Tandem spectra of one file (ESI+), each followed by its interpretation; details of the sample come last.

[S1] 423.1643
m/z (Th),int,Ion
423.166,100,C21H27O9+ (precursor)
405.151,33,
359.149,28,C20H23O6+ (loss of CH2O2 + H2O)
313.144,25,C19H21O4+
341.139,23,C20H21O5+ (loss of CH6O4)
387.139,22,
377.159,21,C20H25O7+ (loss of CH2O2)
299.128,21,C18H19O4+
271.134,19,C17H19O3+
317.138,18,C18H21O5+
135.080,18,C9H11O+
173.096,17,C12H13O+
341.175,17,
345.132,16,
ID: Ion C21H27O9+, likely [M+H]+ of C21H26O9; structure open. Class: Prenol lipids. RT = 5.5 min

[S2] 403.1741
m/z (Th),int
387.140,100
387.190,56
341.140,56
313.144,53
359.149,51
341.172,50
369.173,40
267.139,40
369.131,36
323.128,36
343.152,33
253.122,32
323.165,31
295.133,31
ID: Neutral losses: C2H4O2 to 343.152. RT = 5.5 min

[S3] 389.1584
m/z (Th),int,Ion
389.159,100,C21H25O7+ (precursor)
371.148,17,
325.144,10,C20H21O4+ (loss of CH2O2 + H2O)
343.155,10,C20H23O5+ (loss of CH2O2)
283.134,8,C18H19O3+
297.149,7,C19H21O3+ (loss of C2H4O4)
371.194,7,
241.123,6,C16H17O2+
255.139,6,C17H19O2+
353.138,5,C21H21O5+ (loss of 2 H2O)
353.175,5,
183.117,5,C14H15+
195.117,5,C15H15+
237.128,5,C17H17O+
ID: Ion formula probably C21H25O7+. Another ion of the same compound would help confirm this. RT = 5.5 min

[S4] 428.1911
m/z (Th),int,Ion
393.153,100,
375.142,70,
347.149,67,C19H23O6+ (loss of CH7NO3)
411.164,56,C20H27O9+ (loss of NH3)
365.160,48,C19H25O7+ (loss of CH5NO2)
329.139,43,C19H21O5+ (loss of CH9NO4)
387.140,40,
301.144,36,C18H21O4+
315.123,32,C18H19O5+
287.129,31,C17H19O4+
351.144,31,C18H23O7+ (loss of C2H7NO2)
393.194,29,
375.187,28,
319.155,25,C18H23O5+
ID: Ion C20H30NO9+, likely [M+NH4]+ of C20H26O9; structure open. RT = 5.6 min

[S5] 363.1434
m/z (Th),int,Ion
363.142,100,C19H23O7+ (precursor)
345.171,23,
345.133,23,C19H21O6+ (loss of H2O)
299.128,20,C18H19O4+ (loss of CH2O2 + H2O)
299.164,20,
317.139,19,C18H21O5+ (loss of CH2O2)
271.133,16,C17H19O3+ (loss of C2H4O4)
327.160,16,
327.122,14,C19H19O5+ (loss of 2 H2O)
257.117,12,C16H17O3+
317.175,12,
171.117,12,C13H15+
253.123,12,C17H17O2+
281.153,11,
ID: Ion C19H23O7+, likely [M+H]+ of C19H22O7; structure open. RT = 5.6 min

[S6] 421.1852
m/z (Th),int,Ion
421.188,100,C22H29O8+ (precursor)
403.179,37,
357.171,29,C21H25O5+ (loss of CH2O2 + H2O)
403.127,28,
385.165,27,C22H25O6+ (loss of 2 H2O)
339.160,24,C21H23O4+ (loss of CH6O4)
311.164,20,C20H23O3+
357.133,18,C20H21O6+ (loss of C2H8O2)
297.149,18,C19H21O3+
343.156,17,
269.154,17,C18H21O2+
283.133,17,C18H19O3+
279.138,16,C19H19O2+
375.139,15,
ID: Ion formula probably C22H29O8+. RT = 5.6 min

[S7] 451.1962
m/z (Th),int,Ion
451.201,100,C23H31O9+ (precursor)
433.195,52,
415.176,50,C23H27O7+ (loss of 2 H2O)
387.183,48,
369.171,47,C22H25O5+ (loss of CH6O4)
323.164,34,C21H23O3+
433.144,34,
327.160,32,C20H23O4+
341.139,31,C20H21O5+
197.133,31,C15H17+
211.112,30,C15H15O+
253.122,29,C17H17O2+
309.149,27,C20H21O3+
109.065,27,C7H9O+
ID: Ion formula probably C23H31O9+. RT = 5.7 min

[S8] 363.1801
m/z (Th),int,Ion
363.181,100,C20H27O6+ (precursor)
345.134,55,
345.170,53,C20H25O5+ (loss of H2O)
299.164,49,C19H23O3+ (loss of CH2O2 + H2O)
317.139,48,C18H21O5+ (loss of C2H6O)
299.128,48,C18H19O4+ (loss of C2H8O2)
317.176,33,C19H25O4+ (loss of CH2O2)
327.159,33,C20H23O4+ (loss of 2 H2O)
271.134,33,C17H19O3+ (loss of C3H8O3)
257.117,30,C16H17O3+
253.123,26,C17H17O2+
171.117,26,C13H15+
211.112,24,C15H15O+
229.123,24,C15H17O2+
ID: Ion C20H27O6+, likely [M+H]+ of C20H26O6; structure open. RT = 5.7 min

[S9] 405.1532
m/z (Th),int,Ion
405.153,100,C21H25O8+ (precursor)
387.138,15,
387.187,13,
313.143,8,C19H21O4+ (loss of C2H4O4)
359.146,8,
341.175,7,
341.138,6,C20H21O5+ (loss of CH2O2 + H2O)
369.174,6,
299.129,5,C18H19O4+
281.154,5,C19H21O2+
327.161,5,
253.122,5,C17H17O2+
359.186,5,
343.152,5,
ID: Ion formula C21H25O8+; adduct and structure open. Possibly formed in the source. RT = 5.8 min

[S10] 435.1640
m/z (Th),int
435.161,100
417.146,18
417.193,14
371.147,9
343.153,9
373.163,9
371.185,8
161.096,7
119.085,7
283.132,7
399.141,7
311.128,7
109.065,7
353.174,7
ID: Reads as metal adduct ion. RT = 5.8 min

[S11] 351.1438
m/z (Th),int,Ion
351.142,100,C18H23O7+ (precursor)
333.133,43,C18H21O6+ (loss of H2O)
333.171,42,
305.139,38,C17H21O5+ (loss of CH2O2)
287.128,37,C17H19O4+ (loss of CH2O2 + H2O)
287.164,31,
315.159,29,
157.101,26,C12H13+
259.133,25,C16H19O3+ (loss of C2H4O4)
305.175,22,
241.122,22,C16H17O2+
171.117,22,C13H15+
315.123,21,C18H19O5+ (loss of 2 H2O)
231.138,20,C15H19O2+
ID: Ion C18H23O7+, likely [M+H]+ of C18H22O7; structure open. RT = 5.9 min.
Structure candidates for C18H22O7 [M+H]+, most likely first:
- 7% CCc1oc(=O)cc2c1CC1OC(=O)C3(C)C(O)C(O)C(O)C2(C)C13
- 4% CC1C(=O)OC2CC34C5CC(C(C)(C)C)C3C(=O)OC4(C(=O)O5)C21O
- 89% none of these

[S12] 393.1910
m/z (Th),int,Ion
375.143,100,
393.193,87,C21H29O7+ (precursor)
375.182,74,
329.139,73,C19H21O5+ (loss of C2H8O2)
347.150,63,C19H23O6+ (loss of C2H6O)
329.175,60,C20H25O4+ (loss of CH2O2 + H2O)
301.144,50,C18H21O4+ (loss of C3H8O3)
241.123,49,C16H17O2+
357.171,48,C21H25O5+ (loss of 2 H2O)
311.164,44,C20H23O3+ (loss of CH6O4)
283.134,43,C18H19O3+
357.133,42,
255.139,41,C17H19O2+
269.118,40,
ID: Ion C21H29O7+, likely [M+H]+ of C21H28O7; structure open. RT = 5.9 min

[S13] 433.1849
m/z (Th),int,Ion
433.187,100,C23H29O8+ (precursor)
415.179,21,
369.169,13,C22H25O5+ (loss of CH2O2 + H2O)
397.161,13,
323.165,11,C21H23O3+
415.135,10,
309.150,10,C20H21O3+
387.182,9,
351.159,8,C22H23O4+ (loss of CH6O4)
157.101,8,C12H13+
135.081,8,C9H11O+
161.097,8,C11H13O+
109.065,8,C7H9O+
119.086,8,C9H11+
ID: Ion C23H29O8+, likely [M+H]+ of C23H28O8; structure open. A better scan would help confirm this. RT = 5.9 min

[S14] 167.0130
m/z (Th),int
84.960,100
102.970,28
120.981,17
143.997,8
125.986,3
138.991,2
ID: Reads as inorganic or metal-containing ion. RT = 6.0 min

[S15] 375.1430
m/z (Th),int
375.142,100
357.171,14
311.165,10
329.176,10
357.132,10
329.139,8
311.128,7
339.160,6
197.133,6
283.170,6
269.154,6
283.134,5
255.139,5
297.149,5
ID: Neutral losses: H2O to 357.132, CH2O2 to 329.139, CH2O2 + H2O to 311.128. RT = 6.1 min

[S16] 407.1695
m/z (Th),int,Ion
407.169,100,C21H27O8+ (precursor)
389.157,26,
343.154,21,C20H23O5+ (loss of CH2O2 + H2O)
297.149,15,C19H21O3+
361.165,13,C20H25O6+ (loss of CH2O2)
315.160,13,C19H23O4+ (loss of C2H4O4)
371.147,13,
325.144,12,C20H21O4+ (loss of CH6O4)
283.134,11,C18H19O3+
301.144,10,C18H21O4+
345.168,10,
371.190,9,
255.138,9,C17H19O2+
269.120,8,
ID: Ion C21H27O8+, likely [M+H]+ of C21H26O8; structure open. RT = 6.1 min

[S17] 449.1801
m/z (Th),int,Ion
449.181,100,C23H29O9+ (precursor)
431.163,22,
385.161,11,
403.172,10,
431.217,9,
413.200,8,
107.086,7,C8H11+
265.123,7,C18H17O2+
135.081,7,C9H11O+
417.157,7,
237.128,7,C17H17O+
95.086,7,C7H11+
357.172,7,
325.145,7,
ID: Ion formula probably C23H29O9+. A better scan would help confirm this. RT = 6.1 min

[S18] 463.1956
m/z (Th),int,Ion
399.182,100,
381.169,94,
445.189,83,
265.123,80,C18H17O2+
187.112,74,C13H15O+
145.101,73,C11H13+
353.176,72,
427.176,66,C24H27O7+ (loss of 2 H2O)
119.086,66,C9H11+
133.102,64,C10H13+
163.075,62,C10H11O2+
227.108,62,
325.143,59,C20H21O4+
311.165,57,C20H23O3+
ID: Ion formula probably C24H31O9+. RT = 6.2 min

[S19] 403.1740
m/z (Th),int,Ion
403.175,100,C22H27O7+ (precursor)
385.166,18,
357.171,8,C21H25O5+ (loss of CH2O2)
339.159,5,C21H23O4+ (loss of CH2O2 + H2O)
297.149,5,C19H21O3+
385.126,5,
195.117,5,C15H15+
339.196,5,
173.096,5,C12H13O+
367.192,5,
93.070,5,C7H9+
255.139,5,C17H19O2+
367.154,4,C22H23O5+ (loss of 2 H2O)
311.164,4,C20H23O3+ (loss of C2H4O4)
ID: Ion formula probably C22H27O7+. A better scan would help confirm this. RT = 6.2 min

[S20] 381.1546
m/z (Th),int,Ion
381.153,100,C19H25O8+ (precursor)
317.176,71,
363.143,70,C19H23O7+ (loss of H2O)
317.139,67,C18H21O5+ (loss of CH2O2 + H2O)
363.182,62,
345.170,61,
299.165,55,
271.133,50,C17H19O3+
229.122,46,C15H17O2+
171.117,44,C13H15+
335.150,43,C18H23O6+ (loss of CH2O2)
303.124,42,C17H19O5+ (loss of C2H6O3)
257.118,42,C16H17O3+
345.134,41,C19H21O6+ (loss of 2 H2O)
ID: Ion C19H25O8+, likely [M+H]+ of C19H24O8; structure open. RT = 6.2 min

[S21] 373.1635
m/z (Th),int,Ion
373.164,100,C19H26NaO6+ (precursor)
355.154,19,
327.159,6,
355.191,4,
267.139,4,C18H19O2+
309.149,4,
145.102,3,C11H13+
338.169,3,
281.154,3,C19H21O2+ (loss of H5NaO4)
199.112,3,C14H15O+
171.117,3,C13H15+
107.086,3,C8H11+
221.134,3,C17H17+
355.114,3,
ID: Ion formula probably C19H26NaO6+. A better scan would help confirm this. RT = 6.2 min

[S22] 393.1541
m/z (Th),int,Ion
393.153,100,C20H25O8+ (precursor)
375.184,31,
329.175,27,
357.171,22,
329.138,21,C19H21O5+ (loss of CH2O2 + H2O)
375.137,21,
311.165,18,
255.138,16,C17H19O2+
347.148,15,
269.154,15,C18H21O2+
301.144,15,C18H21O4+ (loss of C2H4O4)
283.167,14,
283.135,14,
315.160,14,C19H23O4+ (loss of CH2O4)
ID: Ion C20H25O8+, likely [M+H]+ of C20H24O8; structure open. RT = 6.2 min

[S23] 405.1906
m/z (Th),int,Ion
405.192,100,C22H29O7+ (precursor)
387.184,36,
387.137,31,
369.170,30,C22H25O5+ (loss of 2 H2O)
341.176,24,C21H25O4+ (loss of CH2O2 + H2O)
313.144,20,C19H21O4+ (loss of C3H8O3)
359.187,18,
295.170,18,C20H23O2+
281.154,18,C19H21O2+
327.161,17,
323.165,16,C21H23O3+ (loss of CH6O4)
341.138,15,C20H21O5+ (loss of C2H8O2)
313.180,13,C20H25O3+ (loss of C2H4O4)
359.149,13,C20H23O6+ (loss of C2H6O)
ID: Ion C22H29O7+, likely [M+H]+ of C22H28O7; structure open. RT = 6.3 min

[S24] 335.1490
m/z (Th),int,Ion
335.148,100,C18H23O6+ (precursor)
289.144,50,C17H21O4+ (loss of CH2O2)
317.139,45,C18H21O5+ (loss of H2O)
317.176,42,
271.133,40,C17H19O3+ (loss of CH2O2 + H2O)
243.138,33,C16H19O2+ (loss of C2H4O4)
271.170,29,
229.122,24,C15H17O2+
289.180,24,
159.117,22,C12H15+
299.165,22,
171.117,20,C13H15+
225.128,18,C16H17O+
299.129,18,C18H19O4+ (loss of 2 H2O)
ID: Ion C18H23O6+, likely [M+H]+ of C18H22O6; structure open. RT = 6.3 min

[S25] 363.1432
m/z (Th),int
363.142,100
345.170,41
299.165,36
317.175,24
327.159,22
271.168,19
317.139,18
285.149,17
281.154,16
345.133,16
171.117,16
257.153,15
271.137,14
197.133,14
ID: Neutral losses: H2O to 345.133. Low-mass fragments fit 171.117 C13H15+. RT = 6.3 min

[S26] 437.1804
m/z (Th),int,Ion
437.179,100,C22H29O9+ (precursor)
419.161,20,
401.206,19,
355.192,17,
401.151,17,
373.164,16,C21H25O6+ (loss of CH2O2 + H2O)
267.138,15,C18H19O2+
285.149,15,C18H21O3+
391.176,14,C21H27O7+ (loss of CH2O2)
327.159,14,C20H23O4+
419.210,14,
355.153,14,C21H23O5+ (loss of CH6O4)
359.149,14,C20H23O6+ (loss of C2H6O3)
133.101,13,C10H13+
ID: Ion formula probably C22H29O9+. RT = 6.4 min

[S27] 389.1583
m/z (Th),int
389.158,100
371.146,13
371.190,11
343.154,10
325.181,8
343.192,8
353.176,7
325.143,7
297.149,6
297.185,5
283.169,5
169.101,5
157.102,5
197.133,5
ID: Ion formula probably C19H26NaO7+. RT = 6.4 min

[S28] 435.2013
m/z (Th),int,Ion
435.206,100,C23H31O8+ (precursor)
417.195,57,
371.188,41,
399.182,38,C23H27O6+ (loss of 2 H2O)
135.081,26,C9H11O+
107.086,25,C8H11+
227.107,25,C15H15O2+
339.159,24,C21H23O4+ (loss of C2H8O4)
389.196,24,C22H29O6+ (loss of CH2O2)
353.176,24,C22H25O4+ (loss of CH6O4)
357.170,23,C21H25O5+ (loss of C2H6O3)
177.091,23,C11H13O2+
123.081,22,C8H11O+
145.101,22,C11H13+
ID: Ion formula C23H31O8+; adduct and structure open. RT = 6.5 min

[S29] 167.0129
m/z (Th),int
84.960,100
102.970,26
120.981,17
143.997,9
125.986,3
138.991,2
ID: Reads as inorganic or metal-containing ion. RT = 6.5 min

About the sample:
Source given for the study: environmental samples
Instrument: Q Exactive
Preparation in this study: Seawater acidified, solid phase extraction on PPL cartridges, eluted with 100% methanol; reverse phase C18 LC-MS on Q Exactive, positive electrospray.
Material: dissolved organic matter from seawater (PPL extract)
Extract: solid phase extraction (PPL), methanol
Method: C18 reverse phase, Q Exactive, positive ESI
Data set: Lab ETNP 2017 and 2018
Tags: DOM, marine metabolomes
